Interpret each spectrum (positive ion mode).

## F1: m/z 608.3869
89.0592 69 C4H9O2+
133.0860 100 C6H13O3+
134.0900 11
177.1125 37 C8H17O4+
201.1231 9
255.0643 30 C15H11O4+
256.0699 10
271.0613 9
277.0475 61
591.3608 13 C26H55O14+
ID: [M+NH4]+ of C26H54O14; best candidate, uncertain: HO-PEG13-OH, OCCOCCOCCOCCOCCOCCOCCOCCOCCOCCOCCOCCOCCO. Likely class: Organooxygen compounds. (p = 0.64). Eluted at 3.4 min.
Chance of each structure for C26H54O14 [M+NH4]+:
  HO-PEG13-OH, OCCOCCOCCOCCOCCOCCOCCOCCOCCOCCOCCOCCOCCO 64%
  something else 36%

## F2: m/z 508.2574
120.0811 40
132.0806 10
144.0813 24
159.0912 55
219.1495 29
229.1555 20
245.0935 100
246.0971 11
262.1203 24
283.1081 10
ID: Low-mass fragments fit 159.0912 C10H11N2+, 144.0813 C10H10N+, 132.0806 C9H10N+, 120.0811 C8H10N+. Eluted at 3.5 min.

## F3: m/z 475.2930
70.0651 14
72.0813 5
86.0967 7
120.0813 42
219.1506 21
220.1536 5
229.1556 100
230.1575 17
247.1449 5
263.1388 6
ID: Likely formula C25H38N4O5 ([M+H]+, ion C25H39N4O5+). Eluted at 3.7 min.

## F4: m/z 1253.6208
147.0654 11 C6H11O4+
163.0603 16 C6H11O5+
421.3489 68
422.3511 21
439.3584 100 C30H47O2+
440.3604 30
457.3682 55 C30H49O3+
458.3719 20
597.3783 12
615.3909 10
ID: [M+H]+ of C59H96O28; a weak lead is CC1OC(OC2C(OC3C(OC4CCC5(C)C(CCC6(C)C5CC=C5C7CC(C)(C)C(O)C(OC8OCC(O)C(OC9OC(CO)C(O)C(O)C9O)C8O)C7(C)CCC56C)C4(C)CO)OC(C(=O)O)C(O)C3O)OC(CO)C(O)C2O)C(O)C(O)C1O or something close to it. Likely class: Prenol lipids. (p = 0.52). Eluted at 3.8 min.

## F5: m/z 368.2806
81.0671 9
85.0280 100 C4H5O2+
95.0844 15
109.1000 12
129.0755 6
144.1026 19 C7H14NO2+
165.1622 8
207.1723 10
293.0034 6
368.2813 36 C21H38NO4+ (precursor)
ID: Ion formula C21H38NO4+; adduct and structure open. Likely class: Fatty Acyls. A better scan would help confirm this. (p = 0.95). Eluted at 5.6 min.

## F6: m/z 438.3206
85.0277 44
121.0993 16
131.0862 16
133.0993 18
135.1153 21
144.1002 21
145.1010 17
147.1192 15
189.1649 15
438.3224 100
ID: Ion formula probably C25H44NO5+. Eluted at 5.7 min.

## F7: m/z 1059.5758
141.0170 7
257.2243 7
405.3499 23 C30H45+
406.3511 7
423.3613 100 C30H47O+
424.3676 21
487.3750 6
581.3828 10
599.3967 13
ID: Likely formula C53H86O21 ([M+H]+, ion C53H87O21+). (p = 0.86). Eluted at 6.0 min.

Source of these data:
Species: Acinonyx jubatus
Mass spectrometer: maXis
Study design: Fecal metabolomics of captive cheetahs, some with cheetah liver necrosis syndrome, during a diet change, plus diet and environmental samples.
Health: healthy
Material: feces
Treatment: Special Beef diet
Study: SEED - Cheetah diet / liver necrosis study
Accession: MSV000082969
